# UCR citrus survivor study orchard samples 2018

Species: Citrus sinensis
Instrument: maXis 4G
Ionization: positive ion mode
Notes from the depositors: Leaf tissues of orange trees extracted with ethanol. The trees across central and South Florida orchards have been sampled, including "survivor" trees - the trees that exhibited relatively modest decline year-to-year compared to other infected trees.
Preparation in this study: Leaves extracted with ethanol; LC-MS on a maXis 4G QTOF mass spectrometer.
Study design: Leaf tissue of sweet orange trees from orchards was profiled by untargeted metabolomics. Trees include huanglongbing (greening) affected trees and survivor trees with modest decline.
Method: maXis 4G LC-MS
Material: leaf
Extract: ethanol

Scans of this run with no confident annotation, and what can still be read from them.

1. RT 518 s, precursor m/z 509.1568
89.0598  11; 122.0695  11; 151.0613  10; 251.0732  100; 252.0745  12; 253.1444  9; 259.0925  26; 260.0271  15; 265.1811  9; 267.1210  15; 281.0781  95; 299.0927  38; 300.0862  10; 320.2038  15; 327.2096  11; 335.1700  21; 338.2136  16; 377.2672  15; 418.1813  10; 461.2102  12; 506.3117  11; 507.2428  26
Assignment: Best ion formula, uncertain: C29H26NaO7+. A better scan would help confirm this.

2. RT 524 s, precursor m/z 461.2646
85.1012  5 <C6H13+>; 97.1005  5 <C7H13+>; 101.0606  3 <C5H9O2+>; 109.1029  6; 111.0421  4 <C4H8NaO2+>; 145.0986  4; 148.9978  53 <C2H7NaO4P+>; 150.0017  3; 167.1002  4; 184.1178  3; 215.1336  3; 233.2251  3; 239.0955  4; 257.1986  3; 257.2453  5; 294.0845  3; 313.2764  20; 314.2762  9; 337.2672  11; 428.3660  3; 459.3264  4; 461.2652  100 <precursor>
Assignment: Best ion formula, uncertain: C21H43NaO7P+.
Candidates for C21H43O7P [M+Na]+, with the chance of each: CCCCCCCCCCCCCCCC(=O)OCC(O)COP(=O)(O)OCC 0.18; CCCCCCCCCCCCCCCC(=O)OCC(O)COP(=O)(OC)OC 0.08; methyl 10-dimethoxyphosphoryloxy-9-hydroxyoctadecanoate, CCCCCCCCC(OP(=O)(OC)OC)C(O)CCCCCCCC(=O)OC 0.03; not listed 0.71

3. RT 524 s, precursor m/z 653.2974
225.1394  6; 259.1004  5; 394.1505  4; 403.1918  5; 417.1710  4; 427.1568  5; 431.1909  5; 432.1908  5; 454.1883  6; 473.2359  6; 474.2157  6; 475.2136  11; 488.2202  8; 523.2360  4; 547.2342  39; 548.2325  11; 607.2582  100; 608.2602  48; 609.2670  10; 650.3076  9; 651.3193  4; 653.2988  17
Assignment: Likely formula C37H40N4O7 ([M+H]+, ion C37H41N4O7+).

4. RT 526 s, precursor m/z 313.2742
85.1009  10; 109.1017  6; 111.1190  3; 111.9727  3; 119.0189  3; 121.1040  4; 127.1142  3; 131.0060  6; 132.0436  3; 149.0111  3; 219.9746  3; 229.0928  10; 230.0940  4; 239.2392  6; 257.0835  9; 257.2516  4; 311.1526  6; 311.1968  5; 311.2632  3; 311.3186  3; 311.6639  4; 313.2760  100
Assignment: Fragments with one fitting formula: 109.1017 C8H13+, 85.1009 C6H13+. No confident formula. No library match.

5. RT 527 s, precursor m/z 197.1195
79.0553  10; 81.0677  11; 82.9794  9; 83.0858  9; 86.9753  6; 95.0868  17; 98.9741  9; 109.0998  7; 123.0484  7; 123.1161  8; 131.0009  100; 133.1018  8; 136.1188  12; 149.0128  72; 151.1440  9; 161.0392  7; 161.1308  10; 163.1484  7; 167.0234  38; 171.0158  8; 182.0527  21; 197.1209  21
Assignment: Fragments with one fitting formula: 83.0858 C6H11+. No confident formula. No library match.

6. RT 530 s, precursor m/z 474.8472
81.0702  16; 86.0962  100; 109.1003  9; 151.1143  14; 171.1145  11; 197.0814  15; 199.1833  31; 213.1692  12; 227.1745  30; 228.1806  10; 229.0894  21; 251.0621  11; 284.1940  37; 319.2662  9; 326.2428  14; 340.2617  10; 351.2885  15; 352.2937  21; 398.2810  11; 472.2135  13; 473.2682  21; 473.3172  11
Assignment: Fragments with one fitting formula: 86.0962 C5H12N+, 81.0702 C6H9+. No confident formula. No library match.

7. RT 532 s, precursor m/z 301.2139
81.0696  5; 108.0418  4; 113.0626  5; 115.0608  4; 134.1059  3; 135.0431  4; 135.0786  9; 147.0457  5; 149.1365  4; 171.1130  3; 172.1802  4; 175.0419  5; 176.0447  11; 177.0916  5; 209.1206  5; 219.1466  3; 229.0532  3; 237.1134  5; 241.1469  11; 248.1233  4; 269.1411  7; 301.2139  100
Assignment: Composition C18H30NaO2+; not identified further. Another ion of the same compound would help confirm this.

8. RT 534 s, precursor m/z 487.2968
137.0115  6; 229.0840  9; 230.0896  16; 259.0981  12; 263.0473  69 <C13H12O4P+>; 264.0513  16; 265.0489  7; 281.1613  6; 315.1841  8; 319.1085  53 <C17H20O4P+>; 320.1107  12; 343.8956  7; 363.2926  6; 375.1714  100 <C21H28O4P+>; 376.1764  46; 394.1696  5; 431.2350  86 <C25H36O4P+ (loss of C4H8)>; 432.2397  19; 484.2669  9; 484.3430  6; 485.2302  6; 487.2976  59 <precursor>
Assignment: Best ion formula, uncertain: C29H44O4P+. A better scan would help confirm this.
Candidates for C29H43O4P [M+H]+, with the chance of each: CC(C)(C)c1cc2c(c(C(C)(C)C)c1)OP(=O)(O)Oc1c(cc(C(C)(C)C)cc1C(C)(C)C)C2 0.34; not listed 0.66

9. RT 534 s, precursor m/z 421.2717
98.9847  11 <H4O4P+>; 123.1162  4; 155.0098  22 <C3H8O5P+>; 183.0425  100 <C5H12O5P+>; 184.0437  4; 361.0998  3; 389.0960  3; 419.1374  9; 421.2664  8 <precursor>
Assignment: Best ion formula, uncertain: C21H42O6P+. A better scan would help confirm this.

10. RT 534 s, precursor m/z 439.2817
85.1016  2; 98.9845  6 <H4O4P+>; 127.0154  8 <C2H8O4P+>; 155.0104  21 <C3H8O5P+>; 183.0422  90 <C5H12O5P+>; 184.0459  3; 201.0523  8 <C5H14O6P+>; 313.2742  100 <C19H37O3+>; 314.2782  14; 315.2811  4; 421.2722  14 <C21H42O6P+ (loss of H2O)>; 422.2793  3
Assignment: [M+H]+ of C21H43O7P; a weak lead is CCCCCCCCCCCCCCCC(=O)OCC(O)COP(=O)(O)OCC or something close to it. Class: Glycerophospholipids.
Candidates for C21H43O7P [M+H]+, with the chance of each: CCCCCCCCCCCCCCCC(=O)OCC(O)COP(=O)(O)OCC 0.67; CCCCCCCCCCCCCCCC(=O)OCC(O)COP(=O)(OC)OC 0.07; not listed 0.26

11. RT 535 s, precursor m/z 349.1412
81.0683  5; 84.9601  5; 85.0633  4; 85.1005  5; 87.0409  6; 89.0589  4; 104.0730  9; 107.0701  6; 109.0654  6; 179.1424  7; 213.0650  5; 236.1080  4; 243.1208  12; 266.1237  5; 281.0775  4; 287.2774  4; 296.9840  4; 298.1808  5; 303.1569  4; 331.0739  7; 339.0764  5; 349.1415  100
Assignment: Mass differences fit C5H8 to 281.0775. Fragments with one fitting formula: 109.0654 C7H9O+, 107.0701 C4H11O3+. No confident formula. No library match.

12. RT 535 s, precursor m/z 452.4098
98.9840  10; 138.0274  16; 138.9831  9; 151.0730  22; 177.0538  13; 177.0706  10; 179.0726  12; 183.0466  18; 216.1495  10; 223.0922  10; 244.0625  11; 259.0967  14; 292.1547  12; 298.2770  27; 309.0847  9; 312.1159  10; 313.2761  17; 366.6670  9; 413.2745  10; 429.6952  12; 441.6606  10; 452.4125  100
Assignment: Best ion formula, uncertain: C28H54NO3+. A better scan would help confirm this.

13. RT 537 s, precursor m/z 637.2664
265.1497  13 <C9H21N4O5+>; 430.2277  15 <C30H28N3+>; 434.1888  13 <C33H24N+>; 448.2187  13; 475.2115  14; 483.1995  13 <C25H29N3O7+•>; 488.2169  13 <C28H30N3O5+>; 489.2243  25 <C28H31N3O5+•>; 499.2354  13; 500.1849  14 <C33H26NO4+>; 517.2224  21; 518.2320  15 <C34H32NO4+>; 535.2283  16; 545.2197  57; 546.2277  27 <C35H32NO5+ (loss of CH5N3O2)>; 564.2282  14; 565.2490  13; 573.2227  24; 619.2552  33 <C36H35N4O6+ (loss of H2O)>; 620.2615  21 <C36H36N4O6+•>; 634.3774  32; 637.2681  100 <precursor>
Assignment: Best ion formula, uncertain: C36H37N4O7+. A better scan would help confirm this.

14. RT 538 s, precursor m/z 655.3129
405.2015  6 <C21H29N2O6+>; 417.2082  7 <C28H25N4+>; 444.2365  8; 445.2082  6 <C22H29N4O6+>; 473.2350  7; 474.2371  6 <C28H32N3O4+>; 475.2102  6; 477.2295  13 <C30H29N4O2+>; 559.2531  7 <C31H35N4O6+ (loss of C6H8O)>; 561.2872  18 <C35H37N4O3+ (loss of C2H6O4)>; 562.2886  8; 563.2747  12 <C32H39N2O7+ (loss of C5H4N2)>; 564.2735  22 <C36H38NO5+ (loss of CH5N3O2)>; 593.3132  9 <C36H41N4O4+ (loss of CH2O3)>; 611.2841  10; 619.2949  14; 620.2997  10; 637.3030  100 <C37H41N4O6+ (loss of H2O)>; 638.3082  58 <C37H42N4O6+•>; 639.3047  11; 653.3040  8; 655.3091  8
Assignment: Likely formula C37H42N4O7 ([M+H]+, ion C37H43N4O7+).

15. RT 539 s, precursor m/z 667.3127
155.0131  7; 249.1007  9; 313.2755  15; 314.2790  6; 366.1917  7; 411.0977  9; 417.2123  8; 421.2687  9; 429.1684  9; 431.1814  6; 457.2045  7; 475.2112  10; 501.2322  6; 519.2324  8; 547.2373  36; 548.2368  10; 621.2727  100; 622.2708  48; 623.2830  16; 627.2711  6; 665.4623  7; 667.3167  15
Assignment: Best ion formula, uncertain: C38H43N4O7+. A better scan would help confirm this.

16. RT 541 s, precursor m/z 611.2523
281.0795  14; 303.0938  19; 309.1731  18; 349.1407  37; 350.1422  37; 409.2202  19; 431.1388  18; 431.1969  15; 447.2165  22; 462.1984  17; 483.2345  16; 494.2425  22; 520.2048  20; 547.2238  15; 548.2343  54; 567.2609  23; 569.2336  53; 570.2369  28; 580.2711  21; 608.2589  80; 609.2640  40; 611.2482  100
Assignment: Mass differences fit CO2 to 567.2609. No confident formula. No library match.

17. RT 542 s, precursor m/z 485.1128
113.0573  10; 121.1003  10 <C9H13+>; 124.9355  9; 135.1205  11; 148.9981  64; 170.9777  19; 187.0511  9; 203.0249  9; 213.0520  10; 223.0333  12; 227.0047  8; 229.0883  14; 257.0704  12; 259.0955  19; 263.0549  14 <C11H13F2O3S+>; 339.2892  18; 340.2881  12; 342.1052  11; 393.3471  8; 468.2368  9; 483.2452  63; 485.1110  100 <precursor>
Assignment: Best ion formula, uncertain: C23H21F3N2NaO3S+. Another ion of the same compound would help confirm this.

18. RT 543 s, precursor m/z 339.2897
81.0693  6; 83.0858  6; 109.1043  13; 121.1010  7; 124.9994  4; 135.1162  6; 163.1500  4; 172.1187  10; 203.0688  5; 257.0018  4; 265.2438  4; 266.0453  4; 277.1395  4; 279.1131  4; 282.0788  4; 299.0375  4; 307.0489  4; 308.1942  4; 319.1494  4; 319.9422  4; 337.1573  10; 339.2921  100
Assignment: Fragments with one fitting formula: 135.1162 C10H15+, 121.1010 C9H13+, 83.0858 C6H11+, 81.0693 C6H9+. No confident formula. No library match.

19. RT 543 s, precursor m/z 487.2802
97.1037  2; 123.1190  2; 124.0819  2; 148.9966  33 <C2H7NaO4P+>; 149.9990  3; 206.0041  2; 229.0827  4; 250.1646  2; 259.1030  4; 263.0359  2; 264.0500  3; 265.2526  2 <C18H33O+>; 301.0670  2; 339.2946  13; 375.1678  3; 431.2365  4; 450.4816  2; 452.2445  4; 468.2298  2; 484.2382  2; 485.1158  13; 487.2790  100 <precursor>
Assignment: Likely formula C23H45O7P ([M+Na]+, ion C23H45NaO7P+). A better scan would help confirm this.
Candidates for C23H45O7P [M+Na]+, with the chance of each: CCCCCCCCC=CCCCCCCCC(=O)OCC(O)COP(=O)(O)OCC 0.37; CCCCCCCCC=CCCCCCCCC(=O)OCC(O)COP(=O)(OC)OC 0.20; not listed 0.43

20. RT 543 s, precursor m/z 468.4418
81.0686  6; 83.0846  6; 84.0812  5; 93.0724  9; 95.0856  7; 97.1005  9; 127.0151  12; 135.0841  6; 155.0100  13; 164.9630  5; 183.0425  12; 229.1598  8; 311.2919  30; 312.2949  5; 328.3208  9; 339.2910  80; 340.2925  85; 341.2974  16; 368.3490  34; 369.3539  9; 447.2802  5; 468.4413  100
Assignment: Best ion formula, uncertain: C29H58NO3+.

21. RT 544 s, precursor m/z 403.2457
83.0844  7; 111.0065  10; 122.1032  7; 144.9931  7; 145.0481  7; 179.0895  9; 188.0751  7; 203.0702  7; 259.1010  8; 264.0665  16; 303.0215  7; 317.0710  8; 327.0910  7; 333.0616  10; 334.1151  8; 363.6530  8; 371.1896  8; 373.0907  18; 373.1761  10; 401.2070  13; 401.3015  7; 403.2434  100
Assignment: Best ion formula, uncertain: C22H36NaO5+. Another ion of the same compound would help confirm this.

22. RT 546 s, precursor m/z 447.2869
108.0908  7; 141.0125  6; 149.1323  5 <C11H17+>; 151.0751  6 <C9H11O2+>; 155.0113  19 <C3H8O5P+>; 173.1339  6; 177.1646  6 <C13H21+>; 183.0424  100 <C5H12O5P+>; 185.0545  12; 217.1977  5; 223.0865  6; 295.1896  7; 307.1429  6; 319.1079  6; 331.0384  6; 341.2357  8; 347.0477  6; 403.3223  7; 406.0896  6; 428.2058  13; 432.3013  6; 445.3100  6
Assignment: Best ion formula, uncertain: C23H44O6P+. Another ion of the same compound would help confirm this.
